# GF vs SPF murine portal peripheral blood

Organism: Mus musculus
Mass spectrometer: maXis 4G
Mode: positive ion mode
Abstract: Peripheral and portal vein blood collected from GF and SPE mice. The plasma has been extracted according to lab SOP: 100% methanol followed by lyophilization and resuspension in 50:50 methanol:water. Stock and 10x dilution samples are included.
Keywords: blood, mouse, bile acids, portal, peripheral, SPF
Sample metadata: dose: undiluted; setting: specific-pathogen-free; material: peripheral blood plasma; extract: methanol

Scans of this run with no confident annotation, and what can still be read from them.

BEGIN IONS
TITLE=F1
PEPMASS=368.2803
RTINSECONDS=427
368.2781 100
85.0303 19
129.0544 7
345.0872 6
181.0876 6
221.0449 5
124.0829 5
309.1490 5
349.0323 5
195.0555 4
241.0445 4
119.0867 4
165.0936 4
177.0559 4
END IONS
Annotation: Fragments with one fitting formula: 119.0867 C9H11+.

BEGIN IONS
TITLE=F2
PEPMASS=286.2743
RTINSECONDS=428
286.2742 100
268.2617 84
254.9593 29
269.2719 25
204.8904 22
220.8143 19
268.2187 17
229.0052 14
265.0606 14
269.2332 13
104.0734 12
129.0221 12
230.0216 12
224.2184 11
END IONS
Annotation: Ion formula probably C17H36NO2+.

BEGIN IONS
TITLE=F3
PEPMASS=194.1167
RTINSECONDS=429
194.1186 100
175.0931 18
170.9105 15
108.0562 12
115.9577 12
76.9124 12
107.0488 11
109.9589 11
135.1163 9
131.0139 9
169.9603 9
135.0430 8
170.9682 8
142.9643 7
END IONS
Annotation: Ion formula probably C11H16NO2+. A better scan would help confirm this.

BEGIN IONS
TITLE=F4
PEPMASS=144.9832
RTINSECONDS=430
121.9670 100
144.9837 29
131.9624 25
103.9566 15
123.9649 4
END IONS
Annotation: Probably not a sample metabolite as such: chromium adduct ion, CrC2H7NO3+. A better scan would help confirm this. Confidence 0.84.

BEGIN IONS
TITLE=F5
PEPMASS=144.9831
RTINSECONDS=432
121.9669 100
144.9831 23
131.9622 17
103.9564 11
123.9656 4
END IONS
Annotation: Reads as inorganic or metal-containing ion. Confidence 0.80.

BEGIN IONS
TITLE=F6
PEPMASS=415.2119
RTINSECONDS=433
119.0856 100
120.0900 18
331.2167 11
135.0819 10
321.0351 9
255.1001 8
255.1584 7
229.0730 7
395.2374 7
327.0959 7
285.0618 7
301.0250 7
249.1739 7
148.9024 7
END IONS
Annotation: Likely formula C24H30O6 ([M+H]+, ion C24H31O6+). Confidence 0.74.
Peaks: 119.0856 C9H11+; 135.0819 C9H11O+; 229.0730 C10H13O6+ (C14H18 lost)

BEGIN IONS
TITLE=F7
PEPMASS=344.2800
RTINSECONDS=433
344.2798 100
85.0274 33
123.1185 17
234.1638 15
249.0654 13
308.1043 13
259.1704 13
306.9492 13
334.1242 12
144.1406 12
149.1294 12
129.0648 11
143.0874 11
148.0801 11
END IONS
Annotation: Ion formula probably C19H38NO4+. A better scan would help confirm this. Much of the strong signal is not assigned to this ion.

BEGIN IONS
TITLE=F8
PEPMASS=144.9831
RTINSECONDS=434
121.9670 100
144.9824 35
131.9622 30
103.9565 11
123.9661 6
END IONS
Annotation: Ion formula probably C5H2N2NaS+. The call may need more than this one scan. Much of the strong signal is not assigned to this ion.

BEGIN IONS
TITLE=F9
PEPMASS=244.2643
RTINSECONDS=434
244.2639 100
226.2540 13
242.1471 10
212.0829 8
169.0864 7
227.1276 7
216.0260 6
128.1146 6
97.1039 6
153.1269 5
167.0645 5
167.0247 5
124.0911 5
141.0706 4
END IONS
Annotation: Ion formula probably C15H34NO+. A better scan would help confirm this.

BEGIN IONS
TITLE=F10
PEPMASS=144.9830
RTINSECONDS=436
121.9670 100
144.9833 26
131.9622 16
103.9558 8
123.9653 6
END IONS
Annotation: Ion formula probably C5H2N2NaS+. The call may need more than this one scan. Much of the strong signal is not assigned to this ion.

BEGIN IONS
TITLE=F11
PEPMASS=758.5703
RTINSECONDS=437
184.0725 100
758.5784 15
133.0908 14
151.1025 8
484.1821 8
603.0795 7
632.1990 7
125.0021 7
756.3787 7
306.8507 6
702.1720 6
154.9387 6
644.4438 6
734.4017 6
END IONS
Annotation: The ion is C42H81NO8P+.

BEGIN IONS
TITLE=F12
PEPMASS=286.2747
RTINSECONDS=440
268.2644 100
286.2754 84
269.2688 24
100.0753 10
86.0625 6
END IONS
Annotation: Likely formula C17H35NO2 ([M+H]+, ion C17H36NO2+). A better scan would help confirm this. Confidence 0.84.
Peaks: 100.0753 C5H10NO+ (C12H26O lost); 268.2644 C17H34NO+ (H2O lost); 286.2754 C17H36NO2+ precursor

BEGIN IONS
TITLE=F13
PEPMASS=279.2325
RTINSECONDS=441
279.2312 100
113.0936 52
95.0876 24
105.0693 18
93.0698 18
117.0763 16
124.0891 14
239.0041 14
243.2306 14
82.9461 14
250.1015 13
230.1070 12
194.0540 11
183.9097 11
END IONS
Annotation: Fragments with one fitting formula: 93.0698 C7H9+.

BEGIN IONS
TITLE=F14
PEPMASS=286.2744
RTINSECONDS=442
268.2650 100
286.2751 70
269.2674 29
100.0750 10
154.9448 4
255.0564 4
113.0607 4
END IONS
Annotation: Likely formula C17H35NO2 ([M+H]+, ion C17H36NO2+). A better scan would help confirm this. Confidence 0.84.
Peaks: 113.0607 C6H9O2+ (C11H27N lost); 268.2650 C17H34NO+ (H2O lost); 286.2751 C17H36NO2+ precursor

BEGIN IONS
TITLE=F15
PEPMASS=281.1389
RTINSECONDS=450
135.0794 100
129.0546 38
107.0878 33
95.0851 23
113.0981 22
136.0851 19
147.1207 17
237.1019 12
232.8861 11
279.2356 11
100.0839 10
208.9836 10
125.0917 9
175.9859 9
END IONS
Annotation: Ion formula probably C15H21O5+. A better scan would help confirm this.

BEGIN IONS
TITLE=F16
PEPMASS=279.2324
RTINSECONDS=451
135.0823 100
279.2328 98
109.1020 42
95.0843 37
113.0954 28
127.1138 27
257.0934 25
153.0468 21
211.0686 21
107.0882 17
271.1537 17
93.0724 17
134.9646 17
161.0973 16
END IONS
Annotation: The ion is C18H31O2+. A better scan would help confirm this. Much of the strong signal is not assigned to this ion.

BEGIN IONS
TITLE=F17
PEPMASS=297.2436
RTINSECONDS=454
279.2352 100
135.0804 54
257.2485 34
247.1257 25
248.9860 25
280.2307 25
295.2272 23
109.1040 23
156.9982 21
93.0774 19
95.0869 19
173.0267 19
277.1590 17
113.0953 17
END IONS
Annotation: The ion is C18H33O3+. A better scan would help confirm this. Much of the strong signal is not assigned to this ion.

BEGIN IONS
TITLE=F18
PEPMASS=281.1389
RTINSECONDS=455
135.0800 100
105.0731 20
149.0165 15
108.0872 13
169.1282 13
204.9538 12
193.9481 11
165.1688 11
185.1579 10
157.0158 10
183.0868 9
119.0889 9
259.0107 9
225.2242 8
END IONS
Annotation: Ion formula probably C15H21O5+. A better scan would help confirm this.

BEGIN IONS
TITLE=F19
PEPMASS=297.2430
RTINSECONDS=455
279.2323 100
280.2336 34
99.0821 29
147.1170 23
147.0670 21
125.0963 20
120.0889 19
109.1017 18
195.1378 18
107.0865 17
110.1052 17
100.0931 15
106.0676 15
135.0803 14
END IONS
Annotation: The ion is C18H33O3+.

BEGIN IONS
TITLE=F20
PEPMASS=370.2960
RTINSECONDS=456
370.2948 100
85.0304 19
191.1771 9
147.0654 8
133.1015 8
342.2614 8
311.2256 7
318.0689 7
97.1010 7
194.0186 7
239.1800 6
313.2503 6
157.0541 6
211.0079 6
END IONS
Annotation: Fragments with one fitting formula: 133.1015 C10H13+.

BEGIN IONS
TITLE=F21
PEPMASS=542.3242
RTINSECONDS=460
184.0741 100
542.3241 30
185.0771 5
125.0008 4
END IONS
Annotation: The ion is C28H49NO7P+. Likely class: Glycerophospholipids. Confidence 1.00.
Peaks: 125.0008 C2H6O4P+; 184.0741 C5H15NO4P+; 542.3241 C28H49NO7P+ precursor

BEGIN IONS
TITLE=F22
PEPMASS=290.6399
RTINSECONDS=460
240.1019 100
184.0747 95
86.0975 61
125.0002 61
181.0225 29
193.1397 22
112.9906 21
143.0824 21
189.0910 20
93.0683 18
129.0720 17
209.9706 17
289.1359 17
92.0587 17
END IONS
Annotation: Fragments with one fitting formula: 86.0975 C5H12N+.

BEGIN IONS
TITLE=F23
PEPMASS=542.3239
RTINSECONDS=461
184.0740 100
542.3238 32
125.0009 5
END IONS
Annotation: The ion is C28H49NO7P+. Likely class: Glycerophospholipids. Confidence 1.00.
Peaks: 125.0009 C2H6O4P+; 184.0740 C5H15NO4P+; 542.3238 C28H49NO7P+ precursor

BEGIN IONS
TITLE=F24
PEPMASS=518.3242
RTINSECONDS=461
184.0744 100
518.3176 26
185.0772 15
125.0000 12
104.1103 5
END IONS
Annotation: A weak lead: LPC 18:3, C26H48NO7P, [M+H]+. A better scan would help confirm this. Confidence 0.54.
Peaks: 125.0000 C2H6O4P+; 184.0744 C5H15NO4P+

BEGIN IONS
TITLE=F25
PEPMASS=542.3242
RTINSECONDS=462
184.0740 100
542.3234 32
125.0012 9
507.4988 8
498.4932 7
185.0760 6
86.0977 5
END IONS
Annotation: A weak lead: LPC 20:5, C28H48NO7P, [M+H]+. A better scan would help confirm this. Confidence 0.57.
Peaks: 86.0977 C5H12N+; 125.0012 C2H6O4P+; 184.0740 C5H15NO4P+; 542.3234 C28H49NO7P+ precursor

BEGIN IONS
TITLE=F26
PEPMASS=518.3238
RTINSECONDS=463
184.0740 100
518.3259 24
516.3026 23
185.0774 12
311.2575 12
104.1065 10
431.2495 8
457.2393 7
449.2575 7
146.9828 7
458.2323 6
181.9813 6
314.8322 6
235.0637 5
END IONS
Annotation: A weak lead: LPC 18:3, C26H48NO7P, [M+H]+. Confidence 0.59.
Peaks: 184.0740 C5H15NO4P+; 518.3259 C26H49NO7P+ precursor

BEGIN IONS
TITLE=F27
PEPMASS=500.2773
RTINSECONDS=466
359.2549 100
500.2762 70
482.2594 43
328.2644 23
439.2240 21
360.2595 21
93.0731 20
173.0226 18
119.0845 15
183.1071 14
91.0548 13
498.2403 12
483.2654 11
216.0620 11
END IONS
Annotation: Fragments with one fitting formula: 91.0548 C7H7+.

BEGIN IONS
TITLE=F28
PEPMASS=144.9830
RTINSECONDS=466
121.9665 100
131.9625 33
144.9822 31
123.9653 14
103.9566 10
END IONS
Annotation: Reads as inorganic or metal-containing ion. A better scan would help confirm this. Confidence 0.51.

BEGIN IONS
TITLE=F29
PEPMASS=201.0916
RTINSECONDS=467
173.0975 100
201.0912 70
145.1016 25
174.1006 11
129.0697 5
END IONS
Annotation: Ion formula probably C13H13O2+. A better scan would help confirm this. Confidence 0.86.
Peaks: 129.0697 C10H9+ (C3H4O2 lost); 145.1016 C11H13+ (C2O2 lost); 173.0975 C12H13O+ (CO lost); 201.0912 C13H13O2+ precursor
